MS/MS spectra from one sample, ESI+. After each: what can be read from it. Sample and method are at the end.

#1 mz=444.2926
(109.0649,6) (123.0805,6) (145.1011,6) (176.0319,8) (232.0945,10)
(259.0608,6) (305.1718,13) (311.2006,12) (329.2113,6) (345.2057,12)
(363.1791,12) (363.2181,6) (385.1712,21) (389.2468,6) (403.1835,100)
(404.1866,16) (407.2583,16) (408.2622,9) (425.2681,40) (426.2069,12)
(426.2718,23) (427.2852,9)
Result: Small ions: 145.1011 C11H13+, 123.0805 C8H11O+, 109.0649 C7H9O+. tR 245 s.

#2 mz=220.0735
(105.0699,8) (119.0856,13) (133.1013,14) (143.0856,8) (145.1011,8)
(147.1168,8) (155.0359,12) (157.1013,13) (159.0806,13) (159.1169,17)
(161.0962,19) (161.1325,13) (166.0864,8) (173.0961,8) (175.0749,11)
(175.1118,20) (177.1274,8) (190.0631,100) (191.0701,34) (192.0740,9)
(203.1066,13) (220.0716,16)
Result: Candidate ion formulas, none certain: C8H15NO4P+ (37% of fragment height). Mass differences fit CH2O to 190.0631. Small ions: 143.0856 C11H11+, 105.0699 C8H9+. tR 224 s.

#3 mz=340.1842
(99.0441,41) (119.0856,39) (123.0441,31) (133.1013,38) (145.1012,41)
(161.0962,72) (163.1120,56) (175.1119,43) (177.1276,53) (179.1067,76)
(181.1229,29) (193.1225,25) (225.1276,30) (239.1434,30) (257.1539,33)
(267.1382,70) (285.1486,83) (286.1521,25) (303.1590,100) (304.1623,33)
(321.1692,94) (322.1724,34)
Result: Ion formula probably C18H27O6+. The selected precursor is its M+1 isotope peak. tR 225 s.

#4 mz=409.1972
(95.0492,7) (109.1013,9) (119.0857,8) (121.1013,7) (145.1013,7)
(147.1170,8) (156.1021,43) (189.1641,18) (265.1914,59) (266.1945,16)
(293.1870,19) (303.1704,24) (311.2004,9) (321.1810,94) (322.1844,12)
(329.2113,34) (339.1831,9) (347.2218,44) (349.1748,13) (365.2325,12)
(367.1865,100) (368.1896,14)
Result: Candidate ion formulas, none certain: C20H29N2O7+ (65% of fragment height). Mass differences fit C2H2O to 367.1865. Small ions: 156.1021 C8H14NO2+, 147.1170 C11H15+, 145.1013 C11H13+, 121.1013 C9H13+, 119.0857 C9H11+, 109.1013 C8H13+, 95.0492 C6H7O+. tR 268 s.

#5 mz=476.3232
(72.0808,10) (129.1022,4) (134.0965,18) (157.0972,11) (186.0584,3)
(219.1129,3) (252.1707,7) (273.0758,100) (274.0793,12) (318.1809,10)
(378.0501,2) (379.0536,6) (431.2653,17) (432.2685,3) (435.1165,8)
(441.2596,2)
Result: Mass differences fit C2H7N to 431.2653. Small ions: 157.0972 C7H13N2O2+, 134.0965 C9H12N+, 72.0808 C4H10N+. tR 294 s.

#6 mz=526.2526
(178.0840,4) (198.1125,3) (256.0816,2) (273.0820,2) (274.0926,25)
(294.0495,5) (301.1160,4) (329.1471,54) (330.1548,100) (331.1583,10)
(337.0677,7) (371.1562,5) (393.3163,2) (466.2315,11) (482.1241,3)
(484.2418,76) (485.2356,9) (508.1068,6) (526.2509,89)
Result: Mass differences fit C2H2O to 484.2418, C2H4O2 to 466.2315. tR 302 s.

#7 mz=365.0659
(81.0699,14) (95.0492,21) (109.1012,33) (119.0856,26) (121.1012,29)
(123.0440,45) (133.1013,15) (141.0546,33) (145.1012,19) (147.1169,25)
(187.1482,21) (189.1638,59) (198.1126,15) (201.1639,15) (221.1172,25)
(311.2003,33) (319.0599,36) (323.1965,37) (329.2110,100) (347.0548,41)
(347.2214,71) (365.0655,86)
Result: Likely formula C20H12O7 ([M+H]+, ion C20H13O7+). Some main peaks are unassigned, so the spectrum may be mixed. tR 279 s.

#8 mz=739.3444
(343.1625,11) (344.1659,4) (419.1749,100)[C28H23N2O2+] (420.0978,2) (420.1782,14)
Result: Ion formula probably C40H47N6O8+. Likely class: Carboxylic acids and derivatives. tR 256 s.

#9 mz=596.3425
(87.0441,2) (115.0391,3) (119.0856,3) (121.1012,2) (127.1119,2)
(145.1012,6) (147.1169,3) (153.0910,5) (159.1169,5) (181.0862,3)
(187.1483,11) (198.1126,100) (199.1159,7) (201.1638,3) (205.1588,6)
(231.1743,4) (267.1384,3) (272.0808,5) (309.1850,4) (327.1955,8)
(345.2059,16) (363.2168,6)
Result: Candidate ion formulas, none certain: C31H50NO10+ (91% of fragment height). Assuming C31H50NO10+: fragment formulas: 363.2168 C21H31O5+, 345.2059 C21H29O4+, 327.1955 C21H27O3+, 231.1743 C16H23O+, 205.1588 C14H21O+, 198.1126 C10H16NO3+, 187.1483 C14H19+, 159.1169 C12H15+, 153.0910 C9H13O2+, 145.1012 C11H13+. tR 245 s.

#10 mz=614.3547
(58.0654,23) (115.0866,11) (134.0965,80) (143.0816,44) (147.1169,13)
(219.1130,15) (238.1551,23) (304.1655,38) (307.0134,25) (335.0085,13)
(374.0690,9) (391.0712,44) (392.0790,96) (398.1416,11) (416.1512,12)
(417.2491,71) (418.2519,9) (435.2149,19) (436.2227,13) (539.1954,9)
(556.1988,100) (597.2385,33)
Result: Small ions: 147.1169 C11H15+, 143.0816 C6H11N2O2+, 134.0965 C9H12N+, 115.0866 C5H11N2O+, 58.0654 C3H8N+. tR 278 s.

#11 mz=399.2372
(109.0997,11) (119.0840,11) (133.1013,11)[C10H13+] (145.1012,26)[C11H13+] (147.1169,12)[C11H15+]
(157.1012,11)[C12H13+] (159.1168,24)[C12H15+] (187.1482,16)[C14H19+] (201.1638,16)[C15H21+ (loss of C6H14O7)] (205.1586,10)[C14H21O+ (loss of C7H14O6)]
(231.1744,33)[C16H23O+ (loss of C5H12O6)] (241.1202,19) (249.1850,21)[C16H25O2+ (loss of C5H10O5)] (259.1315,11) (327.1953,10)[C21H27O3+ (loss of H8O4)]
(337.1622,14) (345.2056,18)[C21H29O4+ (loss of 3 H2O)] (347.2214,16) (358.1263,14) (359.1575,100)
(363.2159,12)[C21H31O5+ (loss of 2 H2O)] (381.1681,14)
Result: Ion formula C21H35O7+; adduct and structure open. Another ion of the same compound would help confirm this. tR 246 s.

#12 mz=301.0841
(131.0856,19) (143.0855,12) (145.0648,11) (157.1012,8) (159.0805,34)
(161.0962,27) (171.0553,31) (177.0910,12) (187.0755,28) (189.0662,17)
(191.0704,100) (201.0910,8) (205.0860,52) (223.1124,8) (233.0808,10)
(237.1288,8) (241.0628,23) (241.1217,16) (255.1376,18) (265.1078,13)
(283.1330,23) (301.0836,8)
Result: Candidate ion formulas, none certain: C13H18O6P+ (65% of fragment height). Mass differences fit HCl to 265.1078, C2H4O2 to 241.0628. Small ions: 157.1012 C12H13+, 143.0855 C11H11+, 131.0856 C10H11+. tR 226 s.

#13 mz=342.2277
(62.0603,36) (69.0700,23)[C5H9+] (81.0700,18)[C6H9+] (95.0856,21)[C7H11+] (107.0855,15)[C8H11+]
(109.1013,56)[C8H13+] (119.0856,17)[C9H11+] (123.0441,24)[C7H7O2+] (133.1013,15)[C10H13+] (145.1013,33)[C11H13+ (loss of C7H19NO5)]
(147.1169,20)[C11H15+ (loss of C7H17NO5)] (155.0704,22)[C8H11O3+ (loss of C10H21NO2)] (159.1169,23)[C12H15+ (loss of C6H17NO5)] (173.0962,19)[C12H13O+ (loss of C6H19NO4)] (187.1482,50)[C14H19+ (loss of C4H13NO5)]
(191.1067,16) (201.1639,18)[C15H21+ (loss of C3H11NO5)] (229.1587,21)[C16H21O+ (loss of C2H11NO4)] (247.1694,87)[C16H23O2+ (loss of C2H9NO3)] (265.1802,35)[C16H25O3+ (loss of C2H7NO2)]
(278.0505,100) (319.0769,53)
Result: Ion formula probably C18H32NO5+. A better scan would help confirm this. tR 331 s.

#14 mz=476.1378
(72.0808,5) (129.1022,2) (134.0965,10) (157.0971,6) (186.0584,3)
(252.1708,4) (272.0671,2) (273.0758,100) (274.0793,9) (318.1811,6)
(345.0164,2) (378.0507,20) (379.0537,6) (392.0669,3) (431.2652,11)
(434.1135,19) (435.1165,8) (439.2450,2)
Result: Small ions: 157.0971 C7H13N2O2+, 134.0965 C9H12N+, 72.0808 C4H10N+. tR 295 s.

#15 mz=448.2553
(70.0653,3) (86.0964,4) (110.0713,7)[C5H8N3+] (120.0809,5)[C8H10N+] (134.0714,5)[C7H8N3+]
(143.0815,3) (184.0970,7)[C9H14NO3+] (222.0876,4)[C10H12N3O3+] (228.1496,3) (254.1290,2)
(265.1911,3) (272.1386,3) (273.0760,3) (289.1660,100)[C15H21N4O2+ (loss of C7H13NO3)] (290.1692,11)
(291.1819,3) (293.1605,11)[C14H21N4O3+ (loss of C8H13NO2)] (317.1628,15) (319.1633,2) (413.1573,3)
(431.1650,13) (448.2568,33)[C22H34N5O5+ (precursor)]
Result: Ion formula probably C22H34N5O5+. tR 224 s.

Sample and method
Sample origin: Alternaria
Instrument: Q Exactive
Preparation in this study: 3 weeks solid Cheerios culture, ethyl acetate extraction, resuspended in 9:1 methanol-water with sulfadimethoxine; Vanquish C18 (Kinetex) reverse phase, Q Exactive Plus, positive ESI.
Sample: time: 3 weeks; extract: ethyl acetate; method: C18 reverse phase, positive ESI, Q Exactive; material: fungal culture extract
Title: Chemical and Genetic Fungal Diversity
Repository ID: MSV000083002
